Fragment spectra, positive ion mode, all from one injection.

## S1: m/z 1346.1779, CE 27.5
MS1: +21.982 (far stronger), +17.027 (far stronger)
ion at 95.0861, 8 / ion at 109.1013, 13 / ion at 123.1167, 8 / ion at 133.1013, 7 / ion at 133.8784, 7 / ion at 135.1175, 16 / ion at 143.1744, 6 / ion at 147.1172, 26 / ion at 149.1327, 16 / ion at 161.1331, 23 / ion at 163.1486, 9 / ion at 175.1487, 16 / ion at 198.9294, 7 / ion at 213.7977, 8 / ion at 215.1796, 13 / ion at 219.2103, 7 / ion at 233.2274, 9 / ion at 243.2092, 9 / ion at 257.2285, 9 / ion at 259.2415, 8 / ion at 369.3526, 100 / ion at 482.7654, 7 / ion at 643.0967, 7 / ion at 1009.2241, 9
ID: Probably CE 20:4, C47H76O2, as [2M+H]+. This ion alone may not settle the call. (p = 0.86). tR 21.4 min.

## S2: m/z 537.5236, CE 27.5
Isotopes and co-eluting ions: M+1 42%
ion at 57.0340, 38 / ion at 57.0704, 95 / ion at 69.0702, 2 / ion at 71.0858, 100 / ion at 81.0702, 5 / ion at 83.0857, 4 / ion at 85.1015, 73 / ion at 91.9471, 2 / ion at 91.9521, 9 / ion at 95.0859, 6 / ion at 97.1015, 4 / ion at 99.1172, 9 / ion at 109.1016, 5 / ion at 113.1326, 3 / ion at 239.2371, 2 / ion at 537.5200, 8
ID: Tentative composition C35H69O3+. (p = 0.60). tR 21.4 min.

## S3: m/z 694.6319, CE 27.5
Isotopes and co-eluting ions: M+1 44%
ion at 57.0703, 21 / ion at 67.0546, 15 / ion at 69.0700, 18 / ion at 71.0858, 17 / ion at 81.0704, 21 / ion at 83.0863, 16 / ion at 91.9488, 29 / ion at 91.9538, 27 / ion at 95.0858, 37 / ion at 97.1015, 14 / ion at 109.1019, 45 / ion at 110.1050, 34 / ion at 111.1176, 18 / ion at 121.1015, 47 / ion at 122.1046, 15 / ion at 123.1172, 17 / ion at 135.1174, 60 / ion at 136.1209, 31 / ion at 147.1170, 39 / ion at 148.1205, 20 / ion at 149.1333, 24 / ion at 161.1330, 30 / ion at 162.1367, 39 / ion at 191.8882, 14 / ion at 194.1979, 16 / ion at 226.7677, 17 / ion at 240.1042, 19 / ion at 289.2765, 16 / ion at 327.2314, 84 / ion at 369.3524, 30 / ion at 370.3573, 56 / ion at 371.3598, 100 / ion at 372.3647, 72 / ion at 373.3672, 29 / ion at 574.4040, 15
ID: Fragments with one fitting formula: 135.1174 C10H15+, 121.1015 C9H13+, 109.1019 C8H13+. No confident formula. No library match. tR 21.4 min.

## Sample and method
Sample origin: Mus musculus
Instrument: Thermo Q Exactive Orbitrap
This injection: medium: high-fat diet; treatment: dimethyl fumarate; material: blood plasma; sample source: Plasma; chromatography: Reversed phase; Thermo Acclaim C30 (150 x 2.1mm,3um); diet: HFD
Project: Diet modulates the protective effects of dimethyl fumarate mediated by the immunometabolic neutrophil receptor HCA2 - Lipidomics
